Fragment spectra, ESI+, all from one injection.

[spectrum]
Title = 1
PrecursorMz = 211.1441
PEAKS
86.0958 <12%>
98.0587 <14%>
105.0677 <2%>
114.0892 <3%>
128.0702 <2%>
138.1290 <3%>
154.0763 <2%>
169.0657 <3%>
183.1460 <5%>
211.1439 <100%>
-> Tentatively Cyclo(proline-leucine), CC(C)CC1NC(=O)C2CCCN2C1=O or a related isomer (C11H18N2O2, [M+H]+). Confidence 0.63. Retention time: 5.7 min.
Candidates for C11H18N2O2 [M+H]+, with the chance of each: Cyclo(proline-leucine), CC(C)CC1NC(=O)C2CCCN2C1=O 0.43 | CCCCC1NC(=O)C2CCCN2C1=O 0.07 | not listed 0.50
Peak formulas, by exact mass: 211.1439 = precursor | 128.0702 = C6H10NO2+ | 114.0892 = C6H12NO+ | 105.0677 = C8H9+ | 98.0587 = C5H8NO+ | 86.0958 = C5H12N+

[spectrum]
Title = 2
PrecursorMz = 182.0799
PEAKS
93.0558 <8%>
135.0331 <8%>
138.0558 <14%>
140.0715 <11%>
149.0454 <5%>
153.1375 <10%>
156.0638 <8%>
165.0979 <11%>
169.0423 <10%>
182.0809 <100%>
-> Tentative composition C9H12NO3+. This scan alone may not settle the call. Retention time: 6.0 min.

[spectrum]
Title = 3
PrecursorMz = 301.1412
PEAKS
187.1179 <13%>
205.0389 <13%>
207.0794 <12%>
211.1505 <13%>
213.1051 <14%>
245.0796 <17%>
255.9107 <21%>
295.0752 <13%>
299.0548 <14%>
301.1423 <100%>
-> Tentative composition C16H22NaO4+. This scan alone may not settle the call. Much of the strong signal is not assigned to this ion. Retention time: 5.0 min.

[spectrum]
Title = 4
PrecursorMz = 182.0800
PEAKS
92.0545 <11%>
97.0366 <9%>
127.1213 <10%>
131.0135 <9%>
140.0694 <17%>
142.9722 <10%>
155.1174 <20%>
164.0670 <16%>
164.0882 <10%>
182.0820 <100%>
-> Tentative composition C9H12NO3+. This scan alone may not settle the call. Retention time: 5.5 min.

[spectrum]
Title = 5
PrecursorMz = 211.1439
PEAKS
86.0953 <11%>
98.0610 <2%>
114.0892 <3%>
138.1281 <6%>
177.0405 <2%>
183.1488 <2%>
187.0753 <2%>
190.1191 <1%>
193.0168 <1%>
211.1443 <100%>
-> Tentatively Cyclo(proline-leucine), CC(C)CC1NC(=O)C2CCCN2C1=O or a related isomer (C11H18N2O2, [M+H]+). Confidence 0.50. Retention time: 5.7 min.
Candidates for C11H18N2O2 [M+H]+, with the chance of each: Cyclo(proline-leucine), CC(C)CC1NC(=O)C2CCCN2C1=O 0.43 | CCCCC1NC(=O)C2CCCN2C1=O 0.05 | not listed 0.52
Peak formulas, by exact mass: 211.1443 = precursor | 183.1488 = C10H19N2O+ | 138.1281 = C9H16N+ | 114.0892 = C6H12NO+ | 98.0610 = C5H8NO+ | 86.0953 = C5H12N+

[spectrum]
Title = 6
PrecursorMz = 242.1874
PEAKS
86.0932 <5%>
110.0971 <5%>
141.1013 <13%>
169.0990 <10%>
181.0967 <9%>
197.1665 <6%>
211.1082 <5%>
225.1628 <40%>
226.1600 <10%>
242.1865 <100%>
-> Tentative composition C12H24N3O2+. This scan alone may not settle the call. Retention time: 5.3 min.

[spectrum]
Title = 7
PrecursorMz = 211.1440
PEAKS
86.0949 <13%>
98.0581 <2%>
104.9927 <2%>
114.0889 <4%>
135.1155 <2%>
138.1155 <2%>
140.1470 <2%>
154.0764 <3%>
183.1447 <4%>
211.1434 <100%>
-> C11H19N2O2+; most likely C11H18N2O2 as [M+H]+. No structure assigned. Retention time: 6.4 min.

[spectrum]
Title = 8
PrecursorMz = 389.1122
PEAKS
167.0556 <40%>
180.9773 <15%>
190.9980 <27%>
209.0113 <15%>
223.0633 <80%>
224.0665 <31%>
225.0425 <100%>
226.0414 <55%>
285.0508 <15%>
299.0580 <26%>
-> Tentative composition C20H16F3N2O3+. This scan alone may not settle the call. Confidence 0.72. Retention time: 5.1 min.
Peak formulas, by exact mass: 299.0580 = C16H9F2N2O2+ | 285.0508 = C17H8F3O+ | 225.0425 = C13H6FN2O+

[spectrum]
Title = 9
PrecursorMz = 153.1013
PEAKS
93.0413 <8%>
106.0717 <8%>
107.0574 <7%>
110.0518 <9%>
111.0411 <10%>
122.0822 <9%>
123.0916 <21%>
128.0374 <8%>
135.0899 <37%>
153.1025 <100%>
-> Composition C8H13N2O+; not identified further. This scan alone may not settle the call. Confidence 0.98. Retention time: 5.2 min.
Peak formulas, by exact mass: 153.1025 = precursor | 135.0899 = C8H11N2+ | 123.0916 = C7H11N2+

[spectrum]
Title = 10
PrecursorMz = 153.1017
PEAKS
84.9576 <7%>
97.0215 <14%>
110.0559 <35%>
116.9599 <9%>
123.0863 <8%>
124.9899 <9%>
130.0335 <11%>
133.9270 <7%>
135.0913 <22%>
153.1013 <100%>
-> Composition C8H13N2O+; not identified further. This scan alone may not settle the call. Retention time: 5.2 min.

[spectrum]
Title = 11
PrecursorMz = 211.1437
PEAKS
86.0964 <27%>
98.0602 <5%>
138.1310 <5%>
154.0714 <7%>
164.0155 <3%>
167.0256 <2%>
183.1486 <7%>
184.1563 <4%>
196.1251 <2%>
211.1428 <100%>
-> C11H19N2O2+; most likely C11H18N2O2 as [M+H]+. No structure assigned. Confidence 0.72. Retention time: 5.4 min.
Candidates for C11H18N2O2 [M+H]+, with the chance of each: Cyclo(proline-leucine), CC(C)CC1NC(=O)C2CCCN2C1=O 0.12 | CCCCC1NC(=O)C2CCCN2C1=O 0.03 | not listed 0.85
Peak formulas, by exact mass: 211.1428 = precursor | 183.1486 = C10H19N2O+ | 98.0602 = C5H8NO+ | 86.0964 = C5H12N+

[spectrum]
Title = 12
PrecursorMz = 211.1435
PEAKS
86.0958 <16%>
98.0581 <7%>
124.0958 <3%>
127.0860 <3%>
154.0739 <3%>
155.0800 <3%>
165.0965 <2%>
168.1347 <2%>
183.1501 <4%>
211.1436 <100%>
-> Tentative composition C11H19N2O2+. Confidence 0.87. Retention time: 5.6 min.
Candidates for C11H18N2O2 [M+H]+, with the chance of each: Cyclo(proline-leucine), CC(C)CC1NC(=O)C2CCCN2C1=O 0.10 | not listed 0.90
Peak formulas, by exact mass: 211.1436 = precursor | 155.0800 = C7H11N2O2+ | 127.0860 = C6H11N2O+ | 98.0581 = C5H8NO+ | 86.0958 = C5H12N+

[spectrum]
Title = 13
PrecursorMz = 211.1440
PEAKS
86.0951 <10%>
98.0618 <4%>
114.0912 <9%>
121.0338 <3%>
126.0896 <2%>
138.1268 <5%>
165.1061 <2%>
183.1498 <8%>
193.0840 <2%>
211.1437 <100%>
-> Tentatively Cyclo(proline-leucine), CC(C)CC1NC(=O)C2CCCN2C1=O or a related isomer (C11H18N2O2, [M+H]+). Likely class: Carboxylic acids and derivatives. Confidence 0.63. Retention time: 6.1 min.
Candidates for C11H18N2O2 [M+H]+, with the chance of each: Cyclo(proline-leucine), CC(C)CC1NC(=O)C2CCCN2C1=O 0.43 | CCCCC1NC(=O)C2CCCN2C1=O 0.08 | not listed 0.49
Peak formulas, by exact mass: 211.1437 = precursor | 183.1498 = C10H19N2O+ | 138.1268 = C9H16N+ | 126.0896 = C7H12NO+ | 114.0912 = C6H12NO+ | 86.0951 = C5H12N+

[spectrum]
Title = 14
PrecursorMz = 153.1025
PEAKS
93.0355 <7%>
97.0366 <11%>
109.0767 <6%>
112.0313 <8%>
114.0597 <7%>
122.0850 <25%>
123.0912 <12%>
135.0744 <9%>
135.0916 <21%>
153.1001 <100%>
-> Tentative composition C8H13N2O+. Retention time: 5.2 min.

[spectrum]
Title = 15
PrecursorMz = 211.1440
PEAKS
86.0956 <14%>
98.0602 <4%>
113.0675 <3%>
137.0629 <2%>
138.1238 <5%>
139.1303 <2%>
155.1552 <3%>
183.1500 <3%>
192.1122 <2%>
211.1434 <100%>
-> C11H19N2O2+; most likely C11H18N2O2 as [M+H]+. No structure assigned. Confidence 0.79. Retention time: 6.0 min.
Candidates for C11H18N2O2 [M+H]+, with the chance of each: Cyclo(proline-leucine), CC(C)CC1NC(=O)C2CCCN2C1=O 0.10 | CCCCC1NC(=O)C2CCCN2C1=O 0.07 | not listed 0.83
Peak formulas, by exact mass: 211.1434 = precursor | 183.1500 = C10H19N2O+ | 98.0602 = C5H8NO+ | 86.0956 = C5H12N+

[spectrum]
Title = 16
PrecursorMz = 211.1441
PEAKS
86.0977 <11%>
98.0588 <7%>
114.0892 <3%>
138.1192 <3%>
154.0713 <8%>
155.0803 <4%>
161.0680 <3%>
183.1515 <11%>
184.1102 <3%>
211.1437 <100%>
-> Composition C11H19N2O2+; not identified further. Retention time: 6.1 min.

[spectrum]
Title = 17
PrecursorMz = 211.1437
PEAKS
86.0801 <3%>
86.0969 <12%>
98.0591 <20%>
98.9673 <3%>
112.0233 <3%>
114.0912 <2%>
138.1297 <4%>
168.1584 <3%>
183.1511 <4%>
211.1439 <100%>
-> C11H19N2O2+; most likely C11H18N2O2 as [M+H]+. No structure assigned. Confidence 0.81. Retention time: 5.8 min.
Candidates for C11H18N2O2 [M+H]+, with the chance of each: Cyclo(proline-leucine), CC(C)CC1NC(=O)C2CCCN2C1=O 0.25 | CCCCC1NC(=O)C2CCCN2C1=O 0.04 | not listed 0.71
Peak formulas, by exact mass: 211.1439 = precursor | 114.0912 = C6H12NO+ | 98.0591 = C5H8NO+ | 86.0969 = C5H12N+

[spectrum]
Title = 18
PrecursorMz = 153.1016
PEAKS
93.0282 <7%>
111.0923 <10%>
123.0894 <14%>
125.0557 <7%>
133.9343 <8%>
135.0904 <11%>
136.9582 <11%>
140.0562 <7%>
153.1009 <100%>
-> Composition C8H13N2O+; not identified further. This scan alone may not settle the call. Retention time: 5.2 min.

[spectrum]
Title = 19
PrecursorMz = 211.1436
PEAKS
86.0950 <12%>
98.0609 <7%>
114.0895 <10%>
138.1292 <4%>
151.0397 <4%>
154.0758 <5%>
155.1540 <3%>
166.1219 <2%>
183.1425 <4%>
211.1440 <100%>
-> Tentatively Cyclo(proline-leucine), CC(C)CC1NC(=O)C2CCCN2C1=O or a related isomer (C11H18N2O2, [M+H]+). Confidence 0.57. Retention time: 5.3 min.
Candidates for C11H18N2O2 [M+H]+, with the chance of each: Cyclo(proline-leucine), CC(C)CC1NC(=O)C2CCCN2C1=O 0.57 | CCCCC1NC(=O)C2CCCN2C1=O 0.09 | not listed 0.34
Peak formulas, by exact mass: 211.1440 = precursor | 166.1219 = C10H16NO+ | 155.1540 = C9H19N2+ | 114.0895 = C6H12NO+ | 98.0609 = C5H8NO+ | 86.0950 = C5H12N+

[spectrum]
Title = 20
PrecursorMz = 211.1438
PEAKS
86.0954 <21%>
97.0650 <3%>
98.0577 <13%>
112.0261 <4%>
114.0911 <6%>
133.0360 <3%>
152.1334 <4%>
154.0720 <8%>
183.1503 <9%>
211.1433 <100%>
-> Tentatively Cyclo(proline-leucine), CC(C)CC1NC(=O)C2CCCN2C1=O or a related isomer (C11H18N2O2, [M+H]+). Confidence 0.63. Retention time: 6.1 min.
Candidates for C11H18N2O2 [M+H]+, with the chance of each: Cyclo(proline-leucine), CC(C)CC1NC(=O)C2CCCN2C1=O 0.43 | CCCCC1NC(=O)C2CCCN2C1=O 0.07 | not listed 0.50
Peak formulas, by exact mass: 211.1433 = precursor | 114.0911 = C6H12NO+ | 97.0650 = C6H9O+ | 86.0954 = C5H12N+

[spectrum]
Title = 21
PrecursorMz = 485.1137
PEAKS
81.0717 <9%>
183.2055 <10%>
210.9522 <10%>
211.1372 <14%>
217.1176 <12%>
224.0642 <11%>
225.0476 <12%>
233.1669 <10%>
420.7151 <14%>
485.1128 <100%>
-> Composition C23H21F3N2NaO3S+; not identified further. Another ion of the same compound would help confirm this. Confidence 0.95. Retention time: 6.0 min.
Peak formulas, by exact mass: 485.1128 = precursor | 224.0642 = C10H10F3NNa+

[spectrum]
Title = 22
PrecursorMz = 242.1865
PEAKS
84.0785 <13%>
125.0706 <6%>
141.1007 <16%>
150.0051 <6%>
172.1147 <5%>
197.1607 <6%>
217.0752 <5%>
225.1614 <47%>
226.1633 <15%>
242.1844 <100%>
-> Tentative composition C12H24N3O2+. Retention time: 5.9 min.

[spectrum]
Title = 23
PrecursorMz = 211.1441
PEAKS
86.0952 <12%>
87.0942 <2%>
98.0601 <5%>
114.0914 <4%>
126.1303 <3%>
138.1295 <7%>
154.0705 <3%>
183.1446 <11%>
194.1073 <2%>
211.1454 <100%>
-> Low-mass fragments fit 86.0952 C5H12N+. Commonly read as 86.0952 (leucine or isoleucine immonium), though other structures fit. No confident formula. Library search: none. Retention time: 5.6 min.

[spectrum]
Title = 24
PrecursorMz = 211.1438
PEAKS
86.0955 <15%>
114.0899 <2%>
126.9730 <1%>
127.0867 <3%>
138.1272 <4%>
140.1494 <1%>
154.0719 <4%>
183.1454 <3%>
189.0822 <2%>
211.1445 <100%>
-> Tentative composition C11H19N2O2+. Likely class: Carboxylic acids and derivatives. Confidence 0.84. Retention time: 5.7 min.
Candidates for C11H18N2O2 [M+H]+, with the chance of each: CCCCC1NC(=O)C2CCCN2C1=O 0.07 | Cyclo(proline-leucine), CC(C)CC1NC(=O)C2CCCN2C1=O 0.06 | not listed 0.87
Peak formulas, by exact mass: 211.1445 = precursor | 138.1272 = C9H16N+ | 127.0867 = C6H11N2O+ | 114.0899 = C6H12NO+ | 86.0955 = C5H12N+

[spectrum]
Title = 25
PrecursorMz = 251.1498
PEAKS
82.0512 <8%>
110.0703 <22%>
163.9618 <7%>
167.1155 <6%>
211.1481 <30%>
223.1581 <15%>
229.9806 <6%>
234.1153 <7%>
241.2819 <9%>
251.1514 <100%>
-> Tentative composition C12H19N4O2+. This scan alone may not settle the call. Retention time: 5.3 min.

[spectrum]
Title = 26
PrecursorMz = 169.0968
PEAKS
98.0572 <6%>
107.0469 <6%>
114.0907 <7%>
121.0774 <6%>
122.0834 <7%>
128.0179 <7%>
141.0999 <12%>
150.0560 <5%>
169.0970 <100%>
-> C8H13N2O2+; most likely C8H12N2O2 as [M+H]+. No structure assigned. Confidence 0.73. Retention time: 5.3 min.
Candidates for C8H12N2O2 [M+H]+, with the chance of each: 2-(2,6-dimethyl-3-oxomorpholin-4-yl)acetonitrile, CC1CN(CC#N)C(=O)C(C)O1 0.09 | CN1CC(=O)C2C1CCN2C=O 0.03 | not listed 0.88
Peak formulas, by exact mass: 169.0970 = precursor | 141.0999 = C7H13N2O+ | 114.0907 = C6H12NO+ | 107.0469 = C7H7O+

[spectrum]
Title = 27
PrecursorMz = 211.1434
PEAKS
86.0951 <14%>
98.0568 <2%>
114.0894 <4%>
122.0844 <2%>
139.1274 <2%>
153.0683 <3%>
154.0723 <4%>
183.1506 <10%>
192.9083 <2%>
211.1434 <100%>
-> Tentatively Cyclo(proline-leucine), CC(C)CC1NC(=O)C2CCCN2C1=O or a related isomer (C11H18N2O2, [M+H]+). Confidence 0.57. Retention time: 5.3 min.
Candidates for C11H18N2O2 [M+H]+, with the chance of each: Cyclo(proline-leucine), CC(C)CC1NC(=O)C2CCCN2C1=O 0.57 | CCCCC1NC(=O)C2CCCN2C1=O 0.03 | not listed 0.40
Peak formulas, by exact mass: 211.1434 = precursor | 114.0894 = C6H12NO+ | 86.0951 = C5H12N+

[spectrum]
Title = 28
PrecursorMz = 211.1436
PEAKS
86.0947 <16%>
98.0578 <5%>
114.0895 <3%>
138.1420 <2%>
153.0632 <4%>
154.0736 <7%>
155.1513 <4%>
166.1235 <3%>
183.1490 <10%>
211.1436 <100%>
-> Tentatively Cyclo(proline-leucine), CC(C)CC1NC(=O)C2CCCN2C1=O or a related isomer (C11H18N2O2, [M+H]+). Likely class: Carboxylic acids and derivatives. Confidence 0.58. Retention time: 5.2 min.
Candidates for C11H18N2O2 [M+H]+, with the chance of each: Cyclo(proline-leucine), CC(C)CC1NC(=O)C2CCCN2C1=O 0.58 | CCCCC1NC(=O)C2CCCN2C1=O 0.04 | not listed 0.38
Peak formulas, by exact mass: 211.1436 = precursor | 183.1490 = C10H19N2O+ | 114.0895 = C6H12NO+ | 86.0947 = C5H12N+

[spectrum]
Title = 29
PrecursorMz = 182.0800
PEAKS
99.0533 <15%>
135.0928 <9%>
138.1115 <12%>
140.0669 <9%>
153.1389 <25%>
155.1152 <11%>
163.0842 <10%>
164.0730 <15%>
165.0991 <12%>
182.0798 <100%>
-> Tentative composition C9H12NO3+. This scan alone may not settle the call. Retention time: 5.4 min.

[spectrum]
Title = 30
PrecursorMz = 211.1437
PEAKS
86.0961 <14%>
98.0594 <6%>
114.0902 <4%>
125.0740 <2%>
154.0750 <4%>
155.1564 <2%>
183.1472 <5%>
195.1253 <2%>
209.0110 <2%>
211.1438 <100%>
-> Tentatively Cyclo(proline-leucine), CC(C)CC1NC(=O)C2CCCN2C1=O or a related isomer (C11H18N2O2, [M+H]+). Confidence 0.57. Retention time: 5.9 min.
Candidates for C11H18N2O2 [M+H]+, with the chance of each: Cyclo(proline-leucine), CC(C)CC1NC(=O)C2CCCN2C1=O 0.57 | CCCCC1NC(=O)C2CCCN2C1=O 0.08 | not listed 0.35
Peak formulas, by exact mass: 211.1438 = precursor | 183.1472 = C10H19N2O+ | 114.0902 = C6H12NO+ | 98.0594 = C5H8NO+ | 86.0961 = C5H12N+

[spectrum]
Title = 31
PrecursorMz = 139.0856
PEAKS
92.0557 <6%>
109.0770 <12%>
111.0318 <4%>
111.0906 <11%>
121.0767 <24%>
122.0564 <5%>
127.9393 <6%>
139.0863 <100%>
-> C7H11N2O+; most likely C7H10N2O as [M+H]+. No structure assigned. Confidence 0.82. Retention time: 5.1 min.
Candidates for C7H10N2O [M+H]+, with the chance of each: 2-(6-methylpyrazin-2-yl)ethanol, Cc1cncc(CCO)n1 0.03 | (5-cyclopropyl-1H-imidazol-2-yl)methanol, OCc1ncc(C2CC2)[nH]1 0.03 | 3-(1H-imidazol-2-yl)but-3-en-1-ol, C=C(CCO)c1ncc[nH]1 0.03 | 2-(2-methylidene-1H-pyrazin-3-yl)ethanol, C=C1NC=CN=C1CCO 0.03 | 3-(2-methyl-1H-imidazol-5-yl)prop-2-en-1-ol, Cc1ncc(C=CCO)[nH]1 0.03 | not listed 0.85
Peak formulas, by exact mass: 139.0863 = precursor | 121.0767 = C7H9N2+ | 111.0906 = C6H11N2+ | 109.0770 = C6H9N2+

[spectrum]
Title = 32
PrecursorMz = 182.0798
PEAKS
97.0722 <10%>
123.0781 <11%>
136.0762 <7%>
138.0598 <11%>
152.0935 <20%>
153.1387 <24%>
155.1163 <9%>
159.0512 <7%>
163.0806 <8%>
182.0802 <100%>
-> Tentative composition C9H12NO3+. This scan alone may not settle the call. Retention time: 6.0 min.

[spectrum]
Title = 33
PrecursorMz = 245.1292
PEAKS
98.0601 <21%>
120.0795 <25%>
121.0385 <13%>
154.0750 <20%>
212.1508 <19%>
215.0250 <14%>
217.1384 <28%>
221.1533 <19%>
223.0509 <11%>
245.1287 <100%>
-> C14H17N2O2+; most likely C14H16N2O2 as [M+H]+. No structure assigned. Retention time: 6.3 min.

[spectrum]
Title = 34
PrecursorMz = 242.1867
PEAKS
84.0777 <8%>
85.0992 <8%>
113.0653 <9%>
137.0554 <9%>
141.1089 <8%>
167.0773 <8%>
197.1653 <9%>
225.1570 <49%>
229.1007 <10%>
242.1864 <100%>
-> Tentative composition C12H24N3O2+. This scan alone may not settle the call. Retention time: 5.3 min.

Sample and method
Source: Escherichia coli
Mass spectrometer: maXis 4G
Study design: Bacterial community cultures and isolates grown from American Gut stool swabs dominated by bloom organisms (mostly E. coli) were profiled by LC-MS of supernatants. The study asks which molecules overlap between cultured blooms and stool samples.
Material: culture supernatant
Medium: tryptic soy broth
Extract: solid-phase extraction, methanol eluate
Data set: AMG Bloom Attack
Tags: bacteria, cultures, bloom
